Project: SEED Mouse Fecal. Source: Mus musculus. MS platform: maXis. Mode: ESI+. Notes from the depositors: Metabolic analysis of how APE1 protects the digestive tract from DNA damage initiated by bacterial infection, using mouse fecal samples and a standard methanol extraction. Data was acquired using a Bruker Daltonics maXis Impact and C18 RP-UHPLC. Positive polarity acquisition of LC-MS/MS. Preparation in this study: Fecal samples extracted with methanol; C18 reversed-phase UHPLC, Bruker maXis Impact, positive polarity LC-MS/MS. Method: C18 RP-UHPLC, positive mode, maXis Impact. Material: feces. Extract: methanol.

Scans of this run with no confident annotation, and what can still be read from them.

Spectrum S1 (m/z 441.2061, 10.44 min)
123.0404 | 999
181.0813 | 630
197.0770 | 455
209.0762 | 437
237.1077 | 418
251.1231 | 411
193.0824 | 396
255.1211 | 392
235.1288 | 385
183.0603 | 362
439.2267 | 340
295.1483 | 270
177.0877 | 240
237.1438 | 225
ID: Likely formula C20H34O9 ([M+Na]+, ion C20H34NaO9+). A better scan would help confirm this.

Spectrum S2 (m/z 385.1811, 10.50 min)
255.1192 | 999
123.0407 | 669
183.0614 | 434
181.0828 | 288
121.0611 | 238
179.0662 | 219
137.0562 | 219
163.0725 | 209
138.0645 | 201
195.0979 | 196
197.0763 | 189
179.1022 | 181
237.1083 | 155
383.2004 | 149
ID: Best ion formula, uncertain: C17H30NaO8+.

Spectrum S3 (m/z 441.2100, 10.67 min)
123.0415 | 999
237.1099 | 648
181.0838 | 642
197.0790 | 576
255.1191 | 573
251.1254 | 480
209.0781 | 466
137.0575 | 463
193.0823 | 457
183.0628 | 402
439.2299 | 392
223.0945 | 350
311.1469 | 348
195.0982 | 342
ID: Best ion formula, uncertain: C20H34NaO9+. A better scan would help confirm this.

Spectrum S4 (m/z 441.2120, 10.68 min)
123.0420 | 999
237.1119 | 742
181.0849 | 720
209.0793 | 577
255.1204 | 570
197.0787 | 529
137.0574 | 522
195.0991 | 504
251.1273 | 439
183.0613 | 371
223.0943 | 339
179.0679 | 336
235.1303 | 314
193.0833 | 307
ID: Best ion formula, uncertain: C20H34NaO9+. A better scan would help confirm this.

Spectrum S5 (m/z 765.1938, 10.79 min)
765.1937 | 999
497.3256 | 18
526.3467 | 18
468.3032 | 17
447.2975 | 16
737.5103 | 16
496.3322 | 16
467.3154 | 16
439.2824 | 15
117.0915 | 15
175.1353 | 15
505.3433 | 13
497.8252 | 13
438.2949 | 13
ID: Best ion formula, uncertain: C32H38NaO20+. A better scan would help confirm this.

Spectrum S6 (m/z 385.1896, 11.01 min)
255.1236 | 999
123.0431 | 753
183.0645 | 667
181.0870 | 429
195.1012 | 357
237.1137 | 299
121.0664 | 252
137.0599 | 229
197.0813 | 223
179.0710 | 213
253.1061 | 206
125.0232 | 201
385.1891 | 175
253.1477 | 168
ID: Probably not a sample metabolite as such: calcium adduct ion, CaC17H33N2O3S+.

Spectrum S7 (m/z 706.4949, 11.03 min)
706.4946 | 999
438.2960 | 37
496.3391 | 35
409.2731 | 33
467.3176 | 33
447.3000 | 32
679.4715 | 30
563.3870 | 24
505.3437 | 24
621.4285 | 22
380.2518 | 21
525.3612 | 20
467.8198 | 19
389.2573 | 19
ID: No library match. Formula candidates: C40H68NO9+, score 0.10.

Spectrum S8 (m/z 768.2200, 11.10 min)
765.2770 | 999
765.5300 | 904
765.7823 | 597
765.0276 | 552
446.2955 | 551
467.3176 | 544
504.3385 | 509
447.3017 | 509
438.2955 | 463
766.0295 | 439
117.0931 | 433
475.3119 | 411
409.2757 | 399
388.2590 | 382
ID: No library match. No confident formula. By mass alone: 117.0931 C6H13O2+.
